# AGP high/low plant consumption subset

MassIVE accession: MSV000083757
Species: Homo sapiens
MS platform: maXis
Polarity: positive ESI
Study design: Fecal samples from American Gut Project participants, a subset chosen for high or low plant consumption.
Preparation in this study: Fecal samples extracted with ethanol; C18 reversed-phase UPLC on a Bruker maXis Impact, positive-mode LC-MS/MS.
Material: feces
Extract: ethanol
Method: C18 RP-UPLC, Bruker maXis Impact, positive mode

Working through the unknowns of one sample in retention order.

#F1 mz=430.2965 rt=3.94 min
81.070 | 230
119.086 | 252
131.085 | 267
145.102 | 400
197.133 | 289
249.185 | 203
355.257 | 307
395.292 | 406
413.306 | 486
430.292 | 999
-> Low-mass fragments fit 119.086 C9H11+, 81.070 C6H9+.

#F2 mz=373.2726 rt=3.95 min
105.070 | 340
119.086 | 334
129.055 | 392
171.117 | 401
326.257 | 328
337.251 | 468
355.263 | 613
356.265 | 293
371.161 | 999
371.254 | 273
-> Ion formula C24H37O3+; adduct and structure open. This scan alone may not settle the call. Much of the strong signal is not assigned to this ion.

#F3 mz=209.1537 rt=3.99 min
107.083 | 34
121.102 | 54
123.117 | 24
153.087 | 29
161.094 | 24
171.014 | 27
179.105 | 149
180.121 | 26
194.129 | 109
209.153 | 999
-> Ion formula C13H21O2+; adduct and structure open. This scan alone may not settle the call.

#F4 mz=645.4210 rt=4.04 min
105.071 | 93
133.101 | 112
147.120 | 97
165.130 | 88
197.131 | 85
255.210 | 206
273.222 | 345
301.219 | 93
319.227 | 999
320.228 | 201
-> Low-mass fragments fit 133.101 C10H13+.

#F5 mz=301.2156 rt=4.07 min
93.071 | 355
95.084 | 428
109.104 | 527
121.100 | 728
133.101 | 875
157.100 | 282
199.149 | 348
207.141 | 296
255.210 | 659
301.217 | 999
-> Ion formula C20H29O2+; adduct and structure open.

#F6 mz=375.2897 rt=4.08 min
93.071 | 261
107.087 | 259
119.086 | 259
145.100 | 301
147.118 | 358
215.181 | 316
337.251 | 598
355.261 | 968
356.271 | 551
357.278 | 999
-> Ion formula C24H39O3+; adduct and structure open.

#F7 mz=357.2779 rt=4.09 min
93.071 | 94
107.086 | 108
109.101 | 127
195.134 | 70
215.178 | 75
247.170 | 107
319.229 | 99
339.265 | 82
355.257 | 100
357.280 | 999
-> Tentative composition C24H37O2+.

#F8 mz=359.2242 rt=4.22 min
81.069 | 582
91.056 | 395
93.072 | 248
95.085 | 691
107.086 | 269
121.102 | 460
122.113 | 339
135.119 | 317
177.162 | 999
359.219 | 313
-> Tentative composition C19H33O6+. What was isolated is the M+2 isotope of that ion.

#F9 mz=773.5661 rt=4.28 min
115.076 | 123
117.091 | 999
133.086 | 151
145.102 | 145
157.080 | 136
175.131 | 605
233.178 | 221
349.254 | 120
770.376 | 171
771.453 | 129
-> Low-mass fragments fit 145.102 C11H13+, 133.086 C6H13O3+, 117.091 C6H13O2+, 115.076 C6H11O2+. Possible markers: 133.086 (polyethylene glycol unit).

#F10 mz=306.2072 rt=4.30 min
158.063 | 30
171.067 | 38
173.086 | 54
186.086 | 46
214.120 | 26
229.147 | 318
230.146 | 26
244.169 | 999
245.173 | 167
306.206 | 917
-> Candidate ion formulas, none certain: C18H28NO3+, score 0.32.

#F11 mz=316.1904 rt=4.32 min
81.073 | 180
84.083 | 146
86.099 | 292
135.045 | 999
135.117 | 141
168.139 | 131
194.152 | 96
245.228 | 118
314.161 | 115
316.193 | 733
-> [M+H]+ of C19H25NO3; a weak lead is piperettine, O=C(CCCCC=Cc1ccc2c(c1)OCO2)N1CCCCC1 or something close to it.
Chance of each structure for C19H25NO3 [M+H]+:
  piperettine, O=C(CCCCC=Cc1ccc2c(c1)OCO2)N1CCCCC1, p=0.20
  none of these, p=0.80
Annotated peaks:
  135.045 = C8H7O2+
  135.117 = C10H15+
  168.139 = C10H18NO+
  316.193 = C19H26NO3+ precursor

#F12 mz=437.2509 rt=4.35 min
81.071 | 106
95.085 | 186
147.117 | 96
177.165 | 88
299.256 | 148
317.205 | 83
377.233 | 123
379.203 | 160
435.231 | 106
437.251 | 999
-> Low-mass fragments fit 147.117 C11H15+.

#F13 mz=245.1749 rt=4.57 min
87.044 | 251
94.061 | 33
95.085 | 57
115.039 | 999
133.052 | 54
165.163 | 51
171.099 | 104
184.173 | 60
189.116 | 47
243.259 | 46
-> Low-mass fragments fit 115.039 C5H7O3+, 87.044 C4H7O2+. Candidate ion formulas, none certain: C13H25O4+, score 0.21.

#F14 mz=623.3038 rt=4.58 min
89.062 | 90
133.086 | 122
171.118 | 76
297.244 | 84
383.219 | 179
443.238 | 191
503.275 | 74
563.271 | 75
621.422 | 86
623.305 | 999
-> Low-mass fragments fit 133.086 C6H13O3+. Possible markers: 133.086 (polyethylene glycol unit).

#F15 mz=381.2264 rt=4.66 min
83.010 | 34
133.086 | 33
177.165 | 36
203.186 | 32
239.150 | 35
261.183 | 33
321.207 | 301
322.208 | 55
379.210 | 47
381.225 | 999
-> Neutral losses: C2H4O2 to 321.207. Low-mass fragments fit 133.086 C6H13O3+. Candidate ion formulas, none certain: C21H33O6+, score 0.08.

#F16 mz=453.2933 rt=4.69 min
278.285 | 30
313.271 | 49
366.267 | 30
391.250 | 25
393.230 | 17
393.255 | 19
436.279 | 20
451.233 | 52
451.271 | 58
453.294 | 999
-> Ion formula C22H42N2NaO6+; adduct and structure open. This ion alone may not settle the call.

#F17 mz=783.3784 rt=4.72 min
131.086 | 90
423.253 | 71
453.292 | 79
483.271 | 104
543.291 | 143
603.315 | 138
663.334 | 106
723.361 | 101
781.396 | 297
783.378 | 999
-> Neutral losses: C6H12O6 to 603.315.

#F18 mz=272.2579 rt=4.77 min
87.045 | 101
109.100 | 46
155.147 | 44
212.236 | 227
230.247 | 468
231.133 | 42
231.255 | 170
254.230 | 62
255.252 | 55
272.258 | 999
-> Tentative composition C16H34NO2+.
Annotated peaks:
  87.045 = C4H7O2+
  230.247 = C14H32NO+ (loss of C2H2O)
  272.258 = C16H34NO2+ precursor

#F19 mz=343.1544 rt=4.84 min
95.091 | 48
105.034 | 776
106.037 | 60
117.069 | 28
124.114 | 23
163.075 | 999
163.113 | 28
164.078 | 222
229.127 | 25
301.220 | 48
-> Tentatively Di(propylene glycol) dibenzoate, CC(COCC(C)OC(=O)c1ccccc1)OC(=O)c1ccccc1 (C20H22O5, [M+H]+). Likely class: Benzene and substituted derivatives. This scan alone may not settle the call.
Chance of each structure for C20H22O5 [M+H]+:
  Di(propylene glycol) dibenzoate, CC(COCC(C)OC(=O)c1ccccc1)OC(=O)c1ccccc1, p=0.64
  2-(2-benzoyloxypropoxy)propyl benzoate, CC(COC(=O)c1ccccc1)OCC(C)OC(=O)c1ccccc1, p=0.08
  3-(3-benzoyloxypropoxy)propyl benzoate, O=C(OCCCOCCCOC(=O)c1ccccc1)c1ccccc1, p=0.07
  2-(1-benzoyloxypropan-2-yloxy)propyl benzoate, CC(COC(=O)c1ccccc1)OC(C)COC(=O)c1ccccc1, p=0.07
  none of these, p=0.14
Annotated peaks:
  105.034 = C7H5O+
  163.075 = C10H11O2+

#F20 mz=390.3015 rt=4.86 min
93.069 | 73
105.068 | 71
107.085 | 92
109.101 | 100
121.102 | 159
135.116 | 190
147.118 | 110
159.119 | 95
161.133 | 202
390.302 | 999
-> Tentative composition C24H40NO3+.

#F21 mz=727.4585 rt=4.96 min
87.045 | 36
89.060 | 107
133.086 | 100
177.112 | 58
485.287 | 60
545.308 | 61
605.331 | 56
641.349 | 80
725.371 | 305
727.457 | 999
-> Low-mass fragments fit 133.086 C6H13O3+, 89.060 C4H9O2+. Possible markers: 133.086 (polyethylene glycol unit), 89.060 (polyethylene glycol unit).

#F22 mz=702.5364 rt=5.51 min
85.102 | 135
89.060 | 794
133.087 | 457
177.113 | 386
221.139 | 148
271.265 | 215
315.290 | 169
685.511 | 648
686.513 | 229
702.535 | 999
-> [M+NH4]+ of C35H72O12; a weak lead is CCCCCCCCCCCCCOCCOCCOCCOCCOCCOCCOCCOCCOCCOCCOCCO or something close to it. Likely class: Organooxygen compounds.
Chance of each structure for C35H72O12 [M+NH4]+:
  CCCCCCCCCCCCCOCCOCCOCCOCCOCCOCCOCCOCCOCCOCCOCCO, p=0.41
  CC(C)CCCCCCCCCCOCCOCCOCCOCCOCCOCCOCCOCCOCCOCCOCCO, p=0.07
  none of these, p=0.52
Annotated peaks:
  85.102 = C6H13+
  89.060 = C4H9O2+
  133.087 = C6H13O3+
  177.113 = C8H17O4+
  221.139 = C10H21O5+
  315.290 = C19H39O3+
  685.511 = C35H73O12+ (loss of NH3)
  702.535 = C35H76NO12+ precursor

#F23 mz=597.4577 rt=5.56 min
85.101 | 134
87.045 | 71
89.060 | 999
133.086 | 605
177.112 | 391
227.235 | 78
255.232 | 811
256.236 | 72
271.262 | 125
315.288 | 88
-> Tentative composition C31H65O10+. The call may need more than this one scan.
Chance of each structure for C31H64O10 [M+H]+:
  CCCCOC(C)COC(C)COC(C)COC(C)COC(C)COC(C)COC(C)COC(C)COC(C)CO, p=0.10
  CCCCOCC(C)OCC(C)OCC(C)OCC(C)OCC(C)OCC(C)OCC(C)OCC(C)OCC(C)O, p=0.10
  none of these, p=0.80
Annotated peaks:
  85.101 = C6H13+
  87.045 = C4H7O2+
  89.060 = C4H9O2+
  133.086 = C6H13O3+
  177.112 = C8H17O4+
  255.232 = C16H31O2+

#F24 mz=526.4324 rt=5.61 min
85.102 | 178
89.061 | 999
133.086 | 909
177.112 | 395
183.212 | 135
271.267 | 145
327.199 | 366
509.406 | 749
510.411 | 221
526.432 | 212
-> Tentative composition C27H60NO8+. This ion alone may not settle the call.
Annotated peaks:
  85.102 = C6H13+
  183.212 = C13H27+
  509.406 = C27H57O8+ (loss of NH3)
  526.432 = C27H60NO8+ precursor

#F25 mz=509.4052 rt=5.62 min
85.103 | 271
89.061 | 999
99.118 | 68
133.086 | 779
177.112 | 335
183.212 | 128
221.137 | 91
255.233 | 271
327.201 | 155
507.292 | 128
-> Ion C27H57O8+, likely [M+H]+ of C27H56O8; structure open. Likely class: Organooxygen compounds.
Chance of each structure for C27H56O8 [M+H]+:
  CCCCCCCCCCCCCOCCOCCOCCOCCOCCOCCOCCO, p=0.11
  CC(C)CCCCCCCCCCOCCOCCOCCOCCOCCOCCOCCO, p=0.05
  none of these, p=0.84
Annotated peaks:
  99.118 = C7H15+
  183.212 = C13H27+
  255.233 = C16H31O2+
  327.201 = C14H31O8+

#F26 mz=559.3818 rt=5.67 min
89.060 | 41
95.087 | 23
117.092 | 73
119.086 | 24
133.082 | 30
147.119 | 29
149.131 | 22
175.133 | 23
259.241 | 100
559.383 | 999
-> Tentative composition C28H56NaO9+. This ion alone may not settle the call.

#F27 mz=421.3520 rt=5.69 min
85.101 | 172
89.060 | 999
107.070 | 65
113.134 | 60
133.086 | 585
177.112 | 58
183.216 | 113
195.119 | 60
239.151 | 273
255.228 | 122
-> [M+H]+ of C23H48O6; a weak lead is 2-[2-[2-[2-(2-tridecoxyethoxy)ethoxy]ethoxy]ethoxy]ethanol, CCCCCCCCCCCCCOCCOCCOCCOCCOCCO or something close to it. Likely class: Organooxygen compounds.
Chance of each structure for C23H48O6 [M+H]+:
  2-[2-[2-[2-(2-tridecoxyethoxy)ethoxy]ethoxy]ethoxy]ethanol, CCCCCCCCCCCCCOCCOCCOCCOCCOCCO, p=0.39
  CC(C)CC(C)CC(C)CC(C)COCCOCCOCCOCCOCCO, p=0.04
  CC(C)CC(C)CCCC(C)CCOCCOCCOCCOCCOCCO, p=0.03
  none of these, p=0.54
Annotated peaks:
  85.101 = C6H13+
  107.070 = C4H11O3+

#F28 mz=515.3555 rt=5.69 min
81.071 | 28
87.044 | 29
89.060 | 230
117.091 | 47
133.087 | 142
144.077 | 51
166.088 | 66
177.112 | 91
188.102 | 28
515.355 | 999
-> Low-mass fragments fit 144.077 C5H10N3O2+, 117.091 C6H13O2+, 89.060 C4H9O2+, 87.044 C4H7O2+. Possible markers: 89.060 (polyethylene glycol unit).

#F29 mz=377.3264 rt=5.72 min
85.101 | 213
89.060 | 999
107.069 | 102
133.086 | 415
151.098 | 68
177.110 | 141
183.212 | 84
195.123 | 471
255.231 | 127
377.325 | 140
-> Low-mass fragments fit 151.098 C7H11N4+, 133.086 C6H13O3+, 89.060 C4H9O2+. Possible markers: 133.086 (polyethylene glycol unit), 89.060 (polyethylene glycol unit). Candidate ion formulas, none certain: C21H45O5+, score 0.40.

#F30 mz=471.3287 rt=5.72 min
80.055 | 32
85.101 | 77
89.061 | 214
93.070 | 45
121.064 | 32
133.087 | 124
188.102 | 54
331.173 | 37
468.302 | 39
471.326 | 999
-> Low-mass fragments fit 93.070 C7H9+, 85.101 C6H13+.
